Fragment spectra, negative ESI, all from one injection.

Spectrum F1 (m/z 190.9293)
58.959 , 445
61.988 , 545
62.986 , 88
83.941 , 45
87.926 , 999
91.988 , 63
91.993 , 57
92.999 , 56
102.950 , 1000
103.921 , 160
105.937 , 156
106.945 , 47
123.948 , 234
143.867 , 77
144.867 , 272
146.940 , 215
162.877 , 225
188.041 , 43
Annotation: Likely inorganic or metal-containing ion. Observed at 7.5 min. Collision energy 53.

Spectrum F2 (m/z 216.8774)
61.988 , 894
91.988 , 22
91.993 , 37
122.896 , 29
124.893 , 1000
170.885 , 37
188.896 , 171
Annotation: Likely inorganic or metal-containing ion. Observed at 7.5 min. Collision energy 53.

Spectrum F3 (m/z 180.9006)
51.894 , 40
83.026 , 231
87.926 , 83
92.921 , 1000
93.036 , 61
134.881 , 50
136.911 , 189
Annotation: Likely inorganic or metal-containing ion. This scan alone may not settle the call. Observed at 7.5 min. Collision energy 53.

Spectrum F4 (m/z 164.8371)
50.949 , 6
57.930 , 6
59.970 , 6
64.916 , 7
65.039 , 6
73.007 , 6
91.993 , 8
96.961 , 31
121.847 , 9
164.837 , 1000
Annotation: Likely inorganic or metal-containing ion. Observed at 7.6 min. Collision energy 53.

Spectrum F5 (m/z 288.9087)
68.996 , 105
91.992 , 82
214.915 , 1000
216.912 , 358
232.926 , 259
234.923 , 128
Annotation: Likely inorganic or metal-containing ion. Observed at 7.6 min. Collision energy 53.

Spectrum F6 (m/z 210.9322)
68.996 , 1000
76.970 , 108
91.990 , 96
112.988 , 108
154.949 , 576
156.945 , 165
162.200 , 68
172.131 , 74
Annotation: Likely inorganic or metal-containing ion. Observed at 7.6 min. Collision energy 53.

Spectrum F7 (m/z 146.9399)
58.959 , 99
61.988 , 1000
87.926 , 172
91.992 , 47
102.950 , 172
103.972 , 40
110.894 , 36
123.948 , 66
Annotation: Likely inorganic or metal-containing ion. Observed at 7.6 min. Collision energy 53.

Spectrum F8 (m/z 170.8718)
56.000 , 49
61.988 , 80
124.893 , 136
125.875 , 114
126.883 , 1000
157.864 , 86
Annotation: Likely inorganic or metal-containing ion. The spectrum may be mixed. Observed at 7.7 min. Collision energy 53.

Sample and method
Acquired on: Thermo Q Exactive Orbitrap
This injection: run type: blank
Dataset: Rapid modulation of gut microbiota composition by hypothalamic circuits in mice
